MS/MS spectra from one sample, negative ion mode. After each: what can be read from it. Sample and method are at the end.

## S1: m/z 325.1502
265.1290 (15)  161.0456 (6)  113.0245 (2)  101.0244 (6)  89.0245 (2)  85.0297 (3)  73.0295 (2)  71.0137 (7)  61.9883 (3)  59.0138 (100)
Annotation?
Ion C13H25O9-, likely [M+CH3COO]- of C11H22O7; structure open. (p = 0.86). CE 27.5.
Peak assignments: 59.0138 C2H3O2-; 71.0137 C3H3O2-; 101.0244 C4H5O3-; 161.0456 C6H9O5-

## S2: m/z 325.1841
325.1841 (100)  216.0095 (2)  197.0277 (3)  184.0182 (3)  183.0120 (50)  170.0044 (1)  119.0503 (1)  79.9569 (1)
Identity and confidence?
[M-H]- of C18H30O3S; a weak lead is 4-dodecan-6-ylbenzenesulfonic acid, CCCCCCC(CCCCC)c1ccc(S(=O)(=O)O)cc1 or something close to it. Class: Benzene and substituted derivatives. (p = 0.52). CE 27.5.
Candidates for C18H30O3S [M-H]-, with the chance of each: 4-dodecan-3-ylbenzenesulfonic acid, CCCCCCCCCC(CC)c1ccc(S(=O)(=O)O)cc1 (0.30); 4-dodecan-2-ylbenzenesulfonic acid, CCCCCCCCCCC(C)c1ccc(S(=O)(=O)O)cc1 (0.09); 4-dodecan-6-ylbenzenesulfonic acid, CCCCCCC(CCCCC)c1ccc(S(=O)(=O)O)cc1 (0.03); 4-(4,6,8-trimethylnonan-3-yl)benzenesulfonic acid, CCC(c1ccc(S(=O)(=O)O)cc1)C(C)CC(C)CC(C)C (0.03); other (0.55)
Peak assignments: 183.0120 C8H7O3S-; 197.0277 C9H9O3S-; 325.1841 C18H29O3S- (precursor)

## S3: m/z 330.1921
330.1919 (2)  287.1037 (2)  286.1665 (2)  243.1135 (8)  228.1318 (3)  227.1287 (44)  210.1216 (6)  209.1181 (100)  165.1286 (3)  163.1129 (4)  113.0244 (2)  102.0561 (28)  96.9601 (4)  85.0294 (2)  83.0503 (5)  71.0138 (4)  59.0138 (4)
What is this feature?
Ion formula probably C16H28NO6-. (p = 0.65). CE 27.5.
Peak assignments: 59.0138 C2H3O2-; 83.0503 C5H7O-; 102.0561 C4H8NO2-; 209.1181 C12H17O3-; 227.1287 C12H19O4-; 330.1919 C16H28NO6- (precursor)

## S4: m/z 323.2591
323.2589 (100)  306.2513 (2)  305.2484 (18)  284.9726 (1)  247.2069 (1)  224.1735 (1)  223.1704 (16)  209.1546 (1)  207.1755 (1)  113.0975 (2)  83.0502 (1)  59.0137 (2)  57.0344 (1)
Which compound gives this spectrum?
The ion is C20H35O3-. CE 27.5.

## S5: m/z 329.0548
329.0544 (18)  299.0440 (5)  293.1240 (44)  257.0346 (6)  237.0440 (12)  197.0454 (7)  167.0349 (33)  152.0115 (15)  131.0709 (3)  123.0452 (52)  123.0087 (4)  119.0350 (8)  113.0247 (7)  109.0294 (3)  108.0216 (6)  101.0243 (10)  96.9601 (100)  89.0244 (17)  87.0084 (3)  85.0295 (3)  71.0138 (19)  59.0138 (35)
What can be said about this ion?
Ion formula probably C10H17O10S-. (p = 0.59). CE 27.5.
Candidates for C10H18O10S [M-H]-, with the chance of each: O=COCCCOC1OC(CS(=O)(=O)O)C(O)C(O)C1O (0.07); OCC1OC(OSOC2OC(CO)C(O)C2O)C(O)C1O (0.04); other (0.89)
Peak assignments: 59.0138 C2H3O2-; 71.0138 C3H3O2-; 89.0244 C3H5O3-; 96.9601 HO4S-; 101.0243 C4H5O3-; 113.0247 C5H5O3-; 119.0350 C4H7O4-; 123.0452 C7H7O2-; 152.0115 C7H4O4-•; 167.0349 C8H7O4-; 197.0454 C9H9O5-; 237.0440 C8H13O6S- loss of C2H4O4; 257.0346 C7H13O8S- loss of C3H4O2; 329.0544 C10H17O10S- (precursor)

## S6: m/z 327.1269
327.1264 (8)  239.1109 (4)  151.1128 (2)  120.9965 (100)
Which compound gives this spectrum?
Ion formula probably C16H23O5S-. (p = 0.84). CE 27.5.
Candidates for C16H24O5S [M-H]-, with the chance of each: O=C(OCCCS(=O)(=O)O)C1CC2CC1C1C3CCC(C3)C21 (0.27); other (0.73)
Peak assignments: 120.9965 C3H5O3S-; 239.1109 C13H19O2S- loss of C3H4O3; 327.1264 C16H23O5S- (precursor)

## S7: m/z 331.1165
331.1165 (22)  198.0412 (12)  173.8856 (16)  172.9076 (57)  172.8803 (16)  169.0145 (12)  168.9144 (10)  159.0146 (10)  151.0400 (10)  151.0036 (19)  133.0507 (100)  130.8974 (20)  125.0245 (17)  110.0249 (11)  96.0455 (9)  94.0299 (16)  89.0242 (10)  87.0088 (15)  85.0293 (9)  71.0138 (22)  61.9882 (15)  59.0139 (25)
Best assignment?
Fragments with one fitting formula: 151.0400 C8H7O3-, 125.0245 C6H5O3-, 110.0249 C5H4NO2-, 96.0455 C5H6NO-, 94.0299 C5H4NO-, 89.0242 C3H5O3-, 87.0088 C3H3O3-, 85.0293 C4H5O2-, 71.0138 C3H3O2-, 59.0139 C2H3O2-. CE 27.5.

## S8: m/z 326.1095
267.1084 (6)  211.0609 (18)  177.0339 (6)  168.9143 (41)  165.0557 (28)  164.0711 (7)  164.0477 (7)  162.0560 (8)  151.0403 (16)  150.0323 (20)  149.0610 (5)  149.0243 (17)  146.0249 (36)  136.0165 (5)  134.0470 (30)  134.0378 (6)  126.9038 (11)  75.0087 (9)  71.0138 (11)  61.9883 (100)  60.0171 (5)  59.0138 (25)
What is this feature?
Fragments with one fitting formula: 75.0087 C2H3O3-, 71.0138 C3H3O2-, 59.0138 C2H3O2-. CE 27.5.

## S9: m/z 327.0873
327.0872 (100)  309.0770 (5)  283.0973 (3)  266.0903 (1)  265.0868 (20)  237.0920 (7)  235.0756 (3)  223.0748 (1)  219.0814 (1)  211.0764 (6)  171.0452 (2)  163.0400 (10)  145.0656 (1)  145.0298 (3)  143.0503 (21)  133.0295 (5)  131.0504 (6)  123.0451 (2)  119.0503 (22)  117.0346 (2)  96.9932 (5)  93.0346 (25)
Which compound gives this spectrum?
[M-H]- of C18H16O6; a weak lead is 2,4-bis(4-hydroxyphenyl)cyclobutane-1,3-dicarboxylic acid, O=C(O)C1C(c2ccc(O)cc2)C(C(=O)O)C1c1ccc(O)cc1 or something close to it. (p = 0.52). CE 27.5.
Candidates for C18H16O6 [M-H]-, with the chance of each: 2,4-bis(4-hydroxyphenyl)cyclobutane-1,3-dicarboxylic acid, O=C(O)C1C(c2ccc(O)cc2)C(C(=O)O)C1c1ccc(O)cc1 (0.38); O=C(O)C1C(C(=O)O)C(c2ccc(O)cc2)C1c1ccc(O)cc1 (0.10); 2,4-bis(2-hydroxyphenyl)cyclobutane-1,3-dicarboxylic acid, O=C(O)C1C(c2ccccc2O)C(C(=O)O)C1c1ccccc1O (0.03); other (0.49)
Peak assignments: 93.0346 C6H5O-; 96.9932 C4HO3-; 117.0346 C8H5O-; 119.0503 C8H7O-; 123.0451 C7H7O2-; 131.0504 C9H7O-; 133.0295 C8H5O2-; 143.0503 C10H7O-; 145.0298 C9H5O2-; 145.0656 C10H9O-; 163.0400 C9H7O3-; 171.0452 C11H7O2-; 211.0764 C14H11O2-; 219.0814 C16H11O-; 237.0920 C16H13O2- loss of C2H2O4; 309.0770 C18H13O5- loss of H2O; 327.0872 C18H15O6- (precursor)

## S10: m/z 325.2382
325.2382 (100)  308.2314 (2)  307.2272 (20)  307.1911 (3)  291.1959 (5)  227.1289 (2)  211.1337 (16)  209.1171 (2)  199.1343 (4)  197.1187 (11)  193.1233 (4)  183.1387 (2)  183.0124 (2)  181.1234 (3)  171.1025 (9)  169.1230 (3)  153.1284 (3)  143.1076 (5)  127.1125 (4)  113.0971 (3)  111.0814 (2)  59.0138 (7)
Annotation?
The ion is C19H33O4-. (p = 1.00). CE 27.5.
Peak assignments: 59.0138 C2H3O2-; 111.0814 C7H11O-; 113.0971 C7H13O-; 127.1125 C8H15O-; 143.1076 C8H15O2-; 153.1284 C10H17O-; 169.1230 C10H17O2-; 171.1025 C9H15O3-; 181.1234 C11H17O2-; 183.1387 C11H19O2-; 193.1233 C12H17O2-; 197.1187 C11H17O3-; 199.1343 C11H19O3-; 211.1337 C12H19O3-; 227.1289 C12H19O4- loss of C7H14; 325.2382 C19H33O4- (precursor)

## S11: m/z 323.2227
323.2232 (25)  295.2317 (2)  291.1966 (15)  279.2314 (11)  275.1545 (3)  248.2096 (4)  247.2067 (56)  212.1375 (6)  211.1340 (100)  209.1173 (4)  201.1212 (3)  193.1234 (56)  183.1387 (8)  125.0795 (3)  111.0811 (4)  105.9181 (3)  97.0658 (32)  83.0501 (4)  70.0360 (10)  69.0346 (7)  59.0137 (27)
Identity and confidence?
A weak lead: FA 18:3;O2 methyl ester, C19H32O4, [M-H]-. (p = 0.56). CE 27.5.
Peak assignments: 59.0137 C2H3O2-; 69.0346 C4H5O-; 83.0501 C5H7O-; 97.0658 C6H9O-; 111.0811 C7H11O-; 183.1387 C11H19O2-; 193.1234 C12H17O2-; 211.1340 C12H19O3-; 247.2067 C17H27O- loss of C2H4O3; 291.1966 C18H27O3- loss of CH4O; 323.2232 C19H31O4- (precursor)

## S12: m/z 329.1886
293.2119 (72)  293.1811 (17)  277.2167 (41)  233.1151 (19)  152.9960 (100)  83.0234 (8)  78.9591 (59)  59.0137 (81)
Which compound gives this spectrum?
Losses from the precursor: HCl to 293.2119. Fragments with one fitting formula: 59.0137 C2H3O2-. CE 27.5.

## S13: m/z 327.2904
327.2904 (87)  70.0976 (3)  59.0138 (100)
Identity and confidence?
Ion C20H39O3-, likely [M-H]- of C20H40O3; structure open. (p = 0.90). CE 27.5.
Candidates for C20H40O3 [M-H]-, with the chance of each: 3-hydroxyeicosanoate, CCCCCCCCCCCCCCCCCC(O)CC(=O)O (0.24); other (0.76)
Peak assignments: 59.0138 C2H3O2-; 327.2904 C20H39O3- (precursor)

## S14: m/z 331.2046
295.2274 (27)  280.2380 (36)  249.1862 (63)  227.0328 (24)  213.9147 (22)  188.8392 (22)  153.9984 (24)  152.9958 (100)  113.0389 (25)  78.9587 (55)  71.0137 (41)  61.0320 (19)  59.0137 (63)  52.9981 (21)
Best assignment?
Ion formula probably C18H32ClO3-. CE 27.5.

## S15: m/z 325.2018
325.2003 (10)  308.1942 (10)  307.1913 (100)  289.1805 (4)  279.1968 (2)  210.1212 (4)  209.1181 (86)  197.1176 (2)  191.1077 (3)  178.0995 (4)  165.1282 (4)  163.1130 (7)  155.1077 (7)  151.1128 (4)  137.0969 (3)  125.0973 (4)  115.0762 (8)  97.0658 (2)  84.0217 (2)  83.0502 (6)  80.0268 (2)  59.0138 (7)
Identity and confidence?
Ion C18H29O5-, likely [M-H]- of C18H30O5; structure open. CE 27.5.

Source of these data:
Organism listed for the study: Boehmeria nivea
Mass spectrometer: Q Exactive
Study: Reference metabolome of Boehmeria nivea, several tissues, redundant spectra removed
